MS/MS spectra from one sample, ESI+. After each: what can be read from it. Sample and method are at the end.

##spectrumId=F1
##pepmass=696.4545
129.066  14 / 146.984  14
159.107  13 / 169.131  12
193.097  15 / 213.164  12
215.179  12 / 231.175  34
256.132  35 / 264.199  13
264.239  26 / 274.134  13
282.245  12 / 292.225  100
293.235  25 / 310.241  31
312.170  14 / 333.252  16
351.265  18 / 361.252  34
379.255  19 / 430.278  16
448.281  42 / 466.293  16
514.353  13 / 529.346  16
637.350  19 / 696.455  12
Tentative composition C35H62N5O9+. tR 401 s.
Ranked candidates for C35H61N5O9 [M+H]+: Stephensiolide J, CCCCCCCCC=CCCCC(=O)NC1C(=O)NC(CO)C(=O)NC(CO)C(=O)NC(C(C)C)C(=O)NC(C(C)CC)C(=O)OC1C, p=0.38; none of these, p=0.62
Peak formulas, by exact mass: 129.066 C5H9N2O2+; 193.097 C10H13N2O2+; 213.164 C16H21+; 215.179 C16H23+; 231.175 C16H23O+; 264.239 C11H30N5O2+; 312.170 C18H22N3O2+; 333.252 C20H33N2O2+; 361.252 C26H33O+; 379.255 C16H35N4O6+; 448.281 C24H38N3O5+; 466.293 C24H40N3O6+; 514.353 C31H48NO5+; 529.346 C27H49N2O8+; 696.455 C35H62N5O9+ precursor

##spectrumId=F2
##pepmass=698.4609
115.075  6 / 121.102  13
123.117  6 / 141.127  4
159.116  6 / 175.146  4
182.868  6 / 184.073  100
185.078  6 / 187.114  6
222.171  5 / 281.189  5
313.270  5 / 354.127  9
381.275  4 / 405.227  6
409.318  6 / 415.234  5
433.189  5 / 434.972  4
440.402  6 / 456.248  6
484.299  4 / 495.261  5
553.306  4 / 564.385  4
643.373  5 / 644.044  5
By mass alone: 123.117 C9H15+, 121.102 C9H13+. tR 406 s.

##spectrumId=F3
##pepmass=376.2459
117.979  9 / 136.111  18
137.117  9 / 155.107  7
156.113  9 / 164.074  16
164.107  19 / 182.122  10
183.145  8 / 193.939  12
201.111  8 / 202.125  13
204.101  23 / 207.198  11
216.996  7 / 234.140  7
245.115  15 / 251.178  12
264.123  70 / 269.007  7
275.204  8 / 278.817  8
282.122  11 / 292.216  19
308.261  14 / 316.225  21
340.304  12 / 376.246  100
Tentative composition C20H35NNaO4+. A better scan would help confirm this. tR 414 s.

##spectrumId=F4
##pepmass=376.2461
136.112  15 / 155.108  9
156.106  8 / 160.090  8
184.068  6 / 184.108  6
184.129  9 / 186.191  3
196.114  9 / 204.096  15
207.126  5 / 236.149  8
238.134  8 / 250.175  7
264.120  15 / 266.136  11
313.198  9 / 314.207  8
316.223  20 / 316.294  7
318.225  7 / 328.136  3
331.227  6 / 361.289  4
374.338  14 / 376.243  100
Tentative composition C20H35NNaO4+. A better scan would help confirm this. tR 415 s.

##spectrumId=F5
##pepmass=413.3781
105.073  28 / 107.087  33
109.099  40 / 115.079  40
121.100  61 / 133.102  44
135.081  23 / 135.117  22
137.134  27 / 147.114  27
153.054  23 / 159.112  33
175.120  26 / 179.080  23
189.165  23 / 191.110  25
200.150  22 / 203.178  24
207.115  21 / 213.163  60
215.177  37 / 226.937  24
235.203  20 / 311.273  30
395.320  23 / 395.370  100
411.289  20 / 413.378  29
The ion is C29H49O+. tR 450 s.

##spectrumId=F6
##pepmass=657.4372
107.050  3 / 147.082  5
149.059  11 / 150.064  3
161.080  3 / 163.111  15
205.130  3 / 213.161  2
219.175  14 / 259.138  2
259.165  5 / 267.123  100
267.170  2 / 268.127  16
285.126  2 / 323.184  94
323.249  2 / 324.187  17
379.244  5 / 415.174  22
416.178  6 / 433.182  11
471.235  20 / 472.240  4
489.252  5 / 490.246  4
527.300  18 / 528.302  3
Tentatively CC(C)(C)c1cc(CCC(=O)OCC(CO)(CO)COC(=O)CCc2cc(C(C)(C)C)c(O)c(C(C)(C)C)c2)cc(C(C)(C)C)c1O (C39H60O8, [M+H]+). tR 450 s.
Ranked candidates for C39H60O8 [M+H]+: CC(C)(C)c1cc(CCC(=O)OCC(CO)(CO)COC(=O)CCc2cc(C(C)(C)C)c(O)c(C(C)(C)C)c2)cc(C(C)(C)C)c1O, p=0.64; CC(C)(C)c1cc(CCC(=O)OCC(C)(COC(=O)CCc2cc(C(C)(C)C)c(O)c(C(C)(C)C)c2)C(O)O)cc(C(C)(C)C)c1O, p=0.07; none of these, p=0.29
Peak formulas, by exact mass: 149.059 C9H9O2+; 163.111 C11H15O+; 219.175 C15H23O+; 267.123 C14H19O5+; 323.184 C18H27O5+; 415.174 C23H27O7+; 433.182 C23H29O8+; 471.235 C27H35O7+; 489.252 C27H37O8+; 527.300 C31H43O7+

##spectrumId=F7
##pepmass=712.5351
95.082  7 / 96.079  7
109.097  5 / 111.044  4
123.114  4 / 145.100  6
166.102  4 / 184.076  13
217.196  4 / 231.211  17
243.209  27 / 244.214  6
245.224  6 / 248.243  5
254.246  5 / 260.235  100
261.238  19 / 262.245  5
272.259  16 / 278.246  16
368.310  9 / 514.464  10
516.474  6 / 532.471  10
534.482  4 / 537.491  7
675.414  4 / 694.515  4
Tentatively the lipid HexCer 34:3;O3 (C40H73NO9, [M+H]+). tR 460 s.
Peak formulas, by exact mass: 111.044 C6H7O2+; 145.100 C11H13+; 184.076 C12H10NO+; 217.196 C16H25+; 231.211 C17H27+; 243.209 C18H27+; 245.224 C18H29+; 254.246 C16H32NO+; 272.259 C16H34NO2+; 278.246 C18H32NO+; 514.464 C34H60NO2+; 532.471 C34H62NO3+

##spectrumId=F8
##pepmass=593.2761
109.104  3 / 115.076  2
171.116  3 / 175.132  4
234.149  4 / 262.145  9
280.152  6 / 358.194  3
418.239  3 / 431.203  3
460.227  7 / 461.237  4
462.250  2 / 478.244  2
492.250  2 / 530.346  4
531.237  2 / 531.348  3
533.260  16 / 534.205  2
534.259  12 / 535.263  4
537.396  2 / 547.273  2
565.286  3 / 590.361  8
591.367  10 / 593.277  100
Tentative composition C35H37N4O5+. tR 461 s.

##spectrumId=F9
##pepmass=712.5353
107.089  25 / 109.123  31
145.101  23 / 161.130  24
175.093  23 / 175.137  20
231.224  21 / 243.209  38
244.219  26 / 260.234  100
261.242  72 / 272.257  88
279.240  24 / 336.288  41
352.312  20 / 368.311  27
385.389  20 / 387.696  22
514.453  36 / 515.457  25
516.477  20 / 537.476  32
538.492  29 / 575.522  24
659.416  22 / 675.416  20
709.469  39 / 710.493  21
Tentative composition C40H74NO9+. tR 461 s.
Peak formulas, by exact mass: 145.101 C11H13+; 243.209 C18H27+; 261.242 C15H33O3+; 272.257 C16H34NO2+; 336.288 C21H38NO2+; 515.457 C38H59+; 516.477 C34H62NO2+; 575.522 C34H71O6+

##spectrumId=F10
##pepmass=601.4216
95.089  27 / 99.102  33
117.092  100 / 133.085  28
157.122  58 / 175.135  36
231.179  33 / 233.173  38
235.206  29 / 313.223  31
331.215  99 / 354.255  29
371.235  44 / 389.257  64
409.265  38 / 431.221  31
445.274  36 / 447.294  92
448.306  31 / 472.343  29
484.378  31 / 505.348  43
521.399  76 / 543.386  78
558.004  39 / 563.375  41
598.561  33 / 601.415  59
By mass alone: 117.092 C6H13O2+. tR 463 s.

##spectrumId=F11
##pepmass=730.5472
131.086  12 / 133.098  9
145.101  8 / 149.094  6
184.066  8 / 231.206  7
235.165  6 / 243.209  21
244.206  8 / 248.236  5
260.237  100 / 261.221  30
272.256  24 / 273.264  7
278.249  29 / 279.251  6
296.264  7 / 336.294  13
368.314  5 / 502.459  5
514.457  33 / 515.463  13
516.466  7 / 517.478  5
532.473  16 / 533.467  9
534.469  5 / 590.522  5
Tentative composition C40H76NO10+. tR 468 s.
Peak formulas, by exact mass: 131.086 C10H11+; 145.101 C11H13+; 243.209 C18H27+; 244.206 C17H26N+; 248.236 C17H30N+; 260.237 C18H30N+; 261.221 C18H29O+; 272.256 C16H34NO2+; 278.249 C18H32NO+; 368.314 C22H42NO3+; 515.463 C31H63O5+; 532.473 C34H62NO3+; 533.467 C38H61O+

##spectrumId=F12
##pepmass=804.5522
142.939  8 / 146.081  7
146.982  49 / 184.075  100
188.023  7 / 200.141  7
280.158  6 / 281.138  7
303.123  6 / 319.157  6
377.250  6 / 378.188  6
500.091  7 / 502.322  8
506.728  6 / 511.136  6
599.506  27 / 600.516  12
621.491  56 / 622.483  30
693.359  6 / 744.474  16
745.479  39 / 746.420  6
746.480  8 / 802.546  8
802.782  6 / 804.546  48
Tentative composition C44H80NNaO8P+. tR 486 s.
Peak formulas, by exact mass: 146.081 C6H12NO3+; 146.982 C2H5NaO4P+; 200.141 C12H19NNa+; 281.138 C15H21O5+; 303.123 C17H19O5+; 621.491 C41H65O4+; 745.479 C41H71NaO8P+ (C3H9N lost); 804.546 C44H80NNaO8P+ precursor

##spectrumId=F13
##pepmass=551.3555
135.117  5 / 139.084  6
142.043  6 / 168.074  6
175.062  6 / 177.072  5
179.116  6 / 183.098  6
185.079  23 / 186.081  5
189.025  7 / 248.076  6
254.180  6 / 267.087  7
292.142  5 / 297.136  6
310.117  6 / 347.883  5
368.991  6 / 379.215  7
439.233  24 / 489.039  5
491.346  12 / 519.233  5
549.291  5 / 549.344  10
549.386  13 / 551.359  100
Tentative composition C29H52NaO8+. A better scan would help confirm this. tR 487 s.

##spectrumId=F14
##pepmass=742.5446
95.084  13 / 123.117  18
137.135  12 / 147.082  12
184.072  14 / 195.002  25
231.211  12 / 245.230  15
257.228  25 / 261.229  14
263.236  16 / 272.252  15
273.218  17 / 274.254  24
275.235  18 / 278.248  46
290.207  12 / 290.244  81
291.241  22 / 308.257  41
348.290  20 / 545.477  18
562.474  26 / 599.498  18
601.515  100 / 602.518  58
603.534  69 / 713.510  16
By mass alone: 123.117 C9H15+. Ranked ion formulas (unconfirmed): C41H76NO10+ 0.38. tR 494 s.

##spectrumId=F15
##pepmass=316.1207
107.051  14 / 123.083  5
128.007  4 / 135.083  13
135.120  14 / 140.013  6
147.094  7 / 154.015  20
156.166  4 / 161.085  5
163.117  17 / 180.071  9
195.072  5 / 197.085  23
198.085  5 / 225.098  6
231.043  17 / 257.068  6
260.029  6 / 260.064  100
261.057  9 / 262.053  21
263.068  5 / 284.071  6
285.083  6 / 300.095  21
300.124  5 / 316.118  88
The ion is C17H19ClN3O+. A better scan would help confirm this. Some main peaks are unassigned, so the spectrum may be mixed. tR 494 s.

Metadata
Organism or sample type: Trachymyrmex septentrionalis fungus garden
Instrument: maXis
Preparation in this study: Fungus gardens extracted with dichloromethane:methanol 2:1; UltiMate 3000 UPLC, Kinetex C18 1.7 um 50x2.1 mm column, maXis Q-TOF, ESI positive.
Material: fungus garden
Method: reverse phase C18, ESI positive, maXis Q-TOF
Extract: dichloromethane-methanol 2:1
Latitude and longitude as deposited: 34.58 N, 78.45 W
Title: IIN - Fungus-growing T. septentrionalis Gardens Extracts LC-MS/MS
